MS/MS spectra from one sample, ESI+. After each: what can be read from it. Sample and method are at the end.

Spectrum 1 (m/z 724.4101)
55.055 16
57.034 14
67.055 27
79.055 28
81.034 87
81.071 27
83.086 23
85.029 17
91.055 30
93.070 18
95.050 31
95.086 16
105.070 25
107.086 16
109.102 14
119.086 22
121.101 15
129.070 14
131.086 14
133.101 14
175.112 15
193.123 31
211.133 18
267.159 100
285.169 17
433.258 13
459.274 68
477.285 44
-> Small ions: 133.101 C10H13+, 131.086 C10H11+, 129.070 C10H9+, 121.101 C9H13+, 119.086 C9H11+, 109.102 C8H13+, 107.086 C8H11+, 105.070 C8H9+, 95.086 C7H11+, 95.050 C6H7O+, 93.070 C7H9+, 91.055 C7H7+. Possible markers: 91.055 (benzyl or tropylium). Tentative formulas, best first: C38H64NO8P2+ 0.15. Collision energy 27.5.

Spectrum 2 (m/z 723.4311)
67.055 24 C5H7+
69.071 17 C5H9+
81.071 39 C6H9+
85.029 30 C4H5O2+
93.071 21 C7H9+
95.086 76 C7H11+
105.019 18 C3H5O4+
105.070 27 C8H9+
107.086 49 C8H11+
109.102 71 C8H13+
113.096 24 C7H13O+
119.086 31 C9H11+
121.101 39 C9H13+
123.117 40 C9H15+
127.039 23 C6H7O3+
133.101 41 C10H13+
135.117 23 C10H15+
137.133 16 C10H17+
147.117 28 C11H15+
149.133 25 C11H17+
151.112 28 C10H15O+
161.133 19 C12H17+
163.148 17 C12H19+
203.180 21 C15H23+
299.273 47 C22H35+
317.284 44 C22H37O+
457.368 100 C30H49O3+
475.379 27 C30H51O4+
-> C39H63O12+; most likely C39H62O12 as [M+H]+. No structure assigned. Collision energy 27.5.

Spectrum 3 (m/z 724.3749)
55.055 11 C4H7+
67.055 20 C5H7+
69.034 7 C4H5O+
69.071 14 C5H9+
79.055 15 C6H7+
81.034 9 C5H5O+
81.071 19 C6H9+
85.029 7 C4H5O2+
91.055 13 C7H7+
93.070 12 C7H9+
95.050 6 C6H7O+
95.086 10 C7H11+
97.029 9 C5H5O2+
97.102 7 C7H13+
105.070 13 C8H9+
107.086 12 C8H11+
109.102 14 C8H13+
119.086 9 C9H11+
125.096 6 C8H13O+
131.086 6 C10H11+
133.101 16 C10H13+
151.112 7 C10H15O+
223.133 9 C13H19O3+
253.143 9 C14H21O4+
273.185 9 C18H25O2+
285.169 8 C15H25O5+
291.196 45 C18H27O3+
365.232 100 C21H33O5+
-> C33H58NO16+; most likely C33H54O16 as [M+NH4]+. No structure assigned. Collision energy 27.5.

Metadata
Source given for the study: Citrus trifoliata
Acquired on: Q Exactive
Study: Reference metabolome of Citrus trifoliata, several tissues, redundant spectra removed
